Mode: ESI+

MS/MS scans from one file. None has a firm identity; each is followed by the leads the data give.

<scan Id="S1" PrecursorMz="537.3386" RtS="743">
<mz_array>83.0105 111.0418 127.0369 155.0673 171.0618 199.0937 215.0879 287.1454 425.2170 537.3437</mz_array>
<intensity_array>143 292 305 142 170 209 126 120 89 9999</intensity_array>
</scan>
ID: Tentatively CC(C)(C)CC(C)(C)c1ccc(OCCOCCOCCOCCOCCOCCOCCO)cc1 (C28H50O8, [M+Na]+). Likely class: Benzene and substituted derivatives.
Structure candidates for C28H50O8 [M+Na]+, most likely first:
  CC(C)(C)CC(C)(C)c1ccc(OCCOCCOCCOCCOCCOCCOCCO)cc1, p=64%
  none of these, p=36%
Annotated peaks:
  m/z 537.3437 precursor
  m/z 425.2170 C20H34NaO8+
  m/z 199.0937 C8H16NaO4+
  m/z 155.0673 C6H12NaO3+
  m/z 127.0369 C4H8NaO3+
  m/z 111.0418 C4H8NaO2+
  m/z 83.0105 C2H4NaO2+

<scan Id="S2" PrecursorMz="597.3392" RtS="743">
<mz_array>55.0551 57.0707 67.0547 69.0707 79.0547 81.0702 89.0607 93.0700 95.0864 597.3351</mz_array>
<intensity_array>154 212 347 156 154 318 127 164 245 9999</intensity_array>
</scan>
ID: Low-mass fragments fit 95.0864 C7H11+, 93.0700 C7H9+, 81.0702 C6H9+, 79.0547 C6H7+, 69.0707 C5H9+, 67.0547 C5H7+.

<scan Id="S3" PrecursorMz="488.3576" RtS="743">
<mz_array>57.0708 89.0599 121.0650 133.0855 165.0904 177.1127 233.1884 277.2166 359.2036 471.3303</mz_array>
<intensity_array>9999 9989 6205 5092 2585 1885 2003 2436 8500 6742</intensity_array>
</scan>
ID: [M+NH4]+ of C26H46O7, probably CC(C)(C)CC(C)(C)c1ccc(OCCOCCOCCOCCOCCOCCO)cc1. Likely class: Benzene and substituted derivatives.
Structure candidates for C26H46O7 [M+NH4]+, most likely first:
  CC(C)(C)CC(C)(C)c1ccc(OCCOCCOCCOCCOCCOCCO)cc1, p=78%
  none of these, p=22%
Annotated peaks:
  m/z 471.3303 C26H47O7+ (NH3 lost)
  m/z 165.0904 C10H13O2+
  m/z 121.0650 C8H9O+
  m/z 57.0708 C4H9+ (*C(C)(C)C)

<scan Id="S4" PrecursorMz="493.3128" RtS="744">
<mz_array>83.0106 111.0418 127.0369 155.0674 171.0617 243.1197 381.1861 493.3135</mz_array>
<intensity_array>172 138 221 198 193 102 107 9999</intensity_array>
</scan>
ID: [M+Na]+ of C26H46O7, probably CC(C)(C)CC(C)(C)c1ccc(OCCOCCOCCOCCOCCOCCO)cc1. Likely class: Benzene and substituted derivatives.
Structure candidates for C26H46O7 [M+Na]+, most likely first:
  CC(C)(C)CC(C)(C)c1ccc(OCCOCCOCCOCCOCCOCCO)cc1, p=74%
  none of these, p=26%
Annotated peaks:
  m/z 493.3135 precursor
  m/z 243.1197 C10H20NaO5+
  m/z 155.0674 C6H12NaO3+
  m/z 127.0369 C4H8NaO3+
  m/z 111.0418 C4H8NaO2+
  m/z 83.0106 C2H4NaO2+

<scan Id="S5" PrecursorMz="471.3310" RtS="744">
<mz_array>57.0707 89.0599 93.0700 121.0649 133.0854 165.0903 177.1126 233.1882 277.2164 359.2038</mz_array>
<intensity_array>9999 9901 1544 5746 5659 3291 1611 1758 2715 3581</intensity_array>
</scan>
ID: [M+H]+ of C26H46O7, probably CC(C)(C)CC(C)(C)c1ccc(OCCOCCOCCOCCOCCOCCO)cc1. Likely class: Benzene and substituted derivatives.
Structure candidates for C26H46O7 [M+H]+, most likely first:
  CC(C)(C)CC(C)(C)c1ccc(OCCOCCOCCOCCOCCOCCO)cc1, p=76%
  none of these, p=24%
Annotated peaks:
  m/z 277.2164 C18H29O2+ (*CCOCCOc1ccc(C(C)(C)CC(C)(C)C)cc1)
  m/z 165.0903 C10H13O2+
  m/z 121.0649 C8H9O+
  m/z 93.0700 C7H9+
  m/z 57.0707 C4H9+ (*C(C)(C)C)

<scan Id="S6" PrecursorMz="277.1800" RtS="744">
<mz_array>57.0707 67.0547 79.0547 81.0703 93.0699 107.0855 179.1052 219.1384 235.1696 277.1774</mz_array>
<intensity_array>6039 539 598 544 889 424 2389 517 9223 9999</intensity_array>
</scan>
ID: Neutral losses: C2H2O to 235.1696. Low-mass fragments fit 93.0699 C7H9+, 81.0703 C6H9+, 79.0547 C6H7+, 67.0547 C5H7+.

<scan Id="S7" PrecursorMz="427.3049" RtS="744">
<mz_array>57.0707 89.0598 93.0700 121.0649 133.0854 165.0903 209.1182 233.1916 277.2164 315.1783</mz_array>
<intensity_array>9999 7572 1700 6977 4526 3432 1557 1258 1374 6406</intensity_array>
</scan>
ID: Tentatively CC(C)(C)CC(C)(C)c1ccc(OCCOCCOCCOCCOCCO)cc1 (C24H42O6, [M+H]+). Likely class: Benzene and substituted derivatives.
Structure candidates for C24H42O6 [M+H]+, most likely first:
  CC(C)(C)CC(C)(C)c1ccc(OCCOCCOCCOCCOCCO)cc1, p=70%
  none of these, p=30%
Annotated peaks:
  m/z 277.2164 C18H29O2+
  m/z 209.1182 C12H17O3+
  m/z 165.0903 C10H13O2+
  m/z 121.0649 C8H9O+
  m/z 93.0700 C7H9+
  m/z 57.0707 C4H9+

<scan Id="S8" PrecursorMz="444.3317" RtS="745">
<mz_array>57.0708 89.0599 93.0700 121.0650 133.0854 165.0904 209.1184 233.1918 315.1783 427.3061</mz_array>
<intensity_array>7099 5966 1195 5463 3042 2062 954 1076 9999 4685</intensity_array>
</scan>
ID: Ion formula C24H46NO6+; adduct and structure open. Likely class: Benzene and substituted derivatives.
Annotated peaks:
  m/z 427.3061 C24H43O6+ (NH3 lost)
  m/z 209.1184 C12H17O3+
  m/z 165.0904 C10H13O2+
  m/z 121.0650 C8H9O+
  m/z 93.0700 C7H9+
  m/z 57.0708 C4H9+

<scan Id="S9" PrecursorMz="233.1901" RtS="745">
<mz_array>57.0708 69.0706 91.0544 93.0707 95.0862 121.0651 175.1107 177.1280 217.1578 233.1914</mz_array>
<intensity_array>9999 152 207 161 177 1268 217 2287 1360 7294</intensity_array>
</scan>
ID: Tentative composition C16H25O+. The call may need more than this one scan.
Structure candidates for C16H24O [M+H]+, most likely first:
  1-(3,5-ditert-butylphenyl)ethanone, CC(=O)c1cc(C(C)(C)C)cc(C(C)(C)C)c1, p=7%
  2,6-ditert-butyl-4-ethenylphenol, C=Cc1cc(C(C)(C)C)c(O)c(C(C)(C)C)c1, p=6%
  none of these, p=87%
Annotated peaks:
  m/z 233.1914 precursor
  m/z 177.1280 C12H17O+ (C4H8 lost)
  m/z 121.0651 C8H9O+
  m/z 57.0708 C4H9+

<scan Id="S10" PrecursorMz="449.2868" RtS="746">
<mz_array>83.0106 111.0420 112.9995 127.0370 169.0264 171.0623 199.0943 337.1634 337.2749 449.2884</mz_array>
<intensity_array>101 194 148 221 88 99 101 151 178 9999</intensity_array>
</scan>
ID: Tentatively CC(C)(C)CC(C)(C)c1ccc(OCCOCCOCCOCCOCCO)cc1 (C24H42O6, [M+Na]+).
Structure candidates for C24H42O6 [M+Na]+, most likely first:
  CC(C)(C)CC(C)(C)c1ccc(OCCOCCOCCOCCOCCO)cc1, p=60%
  CCCCCC(C)(C)c1ccc(OCCOCCOCCOCCOCCO)cc1, p=5%
  CCOCCOCCOCC(OCCO)Oc1ccc(C(C)(C)CC(C)(C)C)cc1, p=4%
  none of these, p=31%
Annotated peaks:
  m/z 449.2884 precursor
  m/z 337.2749 C21H37O3+
  m/z 337.1634 C16H26NaO6+
  m/z 199.0943 C8H16NaO4+
  m/z 171.0623 C6H12NaO4+
  m/z 127.0370 C4H8NaO3+
  m/z 111.0420 C4H8NaO2+
  m/z 83.0106 C2H4NaO2+

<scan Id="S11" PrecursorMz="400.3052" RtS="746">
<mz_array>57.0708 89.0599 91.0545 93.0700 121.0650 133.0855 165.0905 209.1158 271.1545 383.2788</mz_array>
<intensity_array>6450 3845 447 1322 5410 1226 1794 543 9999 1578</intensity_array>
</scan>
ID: [M+NH4]+ of C22H38O5, probably Triton X-45(n=4), CC(C)(C)CC(C)(C)c1ccc(OCCOCCOCCOCCO)cc1. Likely class: Benzene and substituted derivatives.
Structure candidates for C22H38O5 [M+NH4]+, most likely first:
  Triton X-45(n=4), CC(C)(C)CC(C)(C)c1ccc(OCCOCCOCCOCCO)cc1, p=80%
  none of these, p=20%
Annotated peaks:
  m/z 383.2788 C22H39O5+ (NH3 lost)
  m/z 271.1545 C14H23O5+ (*c1ccc(OCCOCCOCCOCCO)cc1)
  m/z 165.0905 C10H13O2+
  m/z 121.0650 C8H9O+
  m/z 93.0700 C7H9+
  m/z 91.0545 C7H7+
  m/z 57.0708 C4H9+ (*C(C)(C)C)

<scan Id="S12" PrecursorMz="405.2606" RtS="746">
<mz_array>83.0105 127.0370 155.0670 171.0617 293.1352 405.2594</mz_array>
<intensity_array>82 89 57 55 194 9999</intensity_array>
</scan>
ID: Tentatively Triton X-45(n=4), CC(C)(C)CC(C)(C)c1ccc(OCCOCCOCCOCCO)cc1 (C22H38O5, [M+Na]+).
Structure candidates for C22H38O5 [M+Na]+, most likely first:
  Triton X-45(n=4), CC(C)(C)CC(C)(C)c1ccc(OCCOCCOCCOCCO)cc1, p=57%
  none of these, p=43%
Annotated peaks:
  m/z 405.2594 precursor
  m/z 293.1352 C14H22NaO5+
  m/z 127.0370 C4H8NaO3+
  m/z 83.0105 C2H4NaO2+

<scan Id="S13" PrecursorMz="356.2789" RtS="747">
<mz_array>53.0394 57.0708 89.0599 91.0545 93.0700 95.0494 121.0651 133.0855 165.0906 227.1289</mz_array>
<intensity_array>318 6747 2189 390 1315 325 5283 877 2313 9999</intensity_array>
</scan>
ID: [M+NH4]+ of C20H34O4, probably CC(C)(C)CC(C)(C)c1ccc(OCCOCCOCCO)cc1. Likely class: Benzene and substituted derivatives.
Structure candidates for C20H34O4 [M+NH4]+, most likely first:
  CC(C)(C)CC(C)(C)c1ccc(OCCOCCOCCO)cc1, p=73%
  none of these, p=27%
Annotated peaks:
  m/z 227.1289 C12H19O4+ (*c1ccc(OCCOCCOCCO)cc1)
  m/z 165.0906 C10H13O2+
  m/z 121.0651 C8H9O+
  m/z 93.0700 C7H9+
  m/z 57.0708 C4H9+ (*C(C)(C)C)

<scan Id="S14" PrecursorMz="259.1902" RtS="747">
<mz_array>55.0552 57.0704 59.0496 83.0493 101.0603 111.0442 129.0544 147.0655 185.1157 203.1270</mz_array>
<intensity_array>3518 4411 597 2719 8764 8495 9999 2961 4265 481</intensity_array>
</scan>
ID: [M+H]+ of C14H26O4; probably Mono(2-ethylhexyl) adipate, CCCCC(CC)COC(=O)CCCCC(=O)O or a near isomer. Likely class: Fatty Acyls.
Structure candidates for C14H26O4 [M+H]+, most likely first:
  Mono(2-ethylhexyl) adipate, CCCCC(CC)COC(=O)CCCCC(=O)O, p=40%
  Diisobutyl adipate, CC(C)COC(=O)CCCCC(=O)OCC(C)C, p=4%
  none of these, p=56%
Annotated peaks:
  m/z 147.0655 C6H11O4+
  m/z 129.0544 C6H9O3+
  m/z 111.0442 C6H7O2+
  m/z 101.0603 C5H9O2+
  m/z 83.0493 C5H7O+
  m/z 59.0496 C3H7O+
  m/z 57.0704 C4H9+
  m/z 55.0552 C4H7+

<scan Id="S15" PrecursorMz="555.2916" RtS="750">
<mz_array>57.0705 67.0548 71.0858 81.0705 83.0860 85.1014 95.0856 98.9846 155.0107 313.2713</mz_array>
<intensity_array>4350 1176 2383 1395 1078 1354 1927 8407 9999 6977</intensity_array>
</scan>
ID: Probably LPI 16:0, C25H49O12P, as [M+H-H2O]+.
Annotated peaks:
  m/z 155.0107 C3H8O5P+
  m/z 98.9846 H4O4P+
  m/z 95.0856 C7H11+
  m/z 85.1014 C6H13+
  m/z 83.0860 C6H11+
  m/z 81.0705 C6H9+
  m/z 71.0858 C5H11+
  m/z 67.0548 C5H7+
  m/z 57.0705 C4H9+
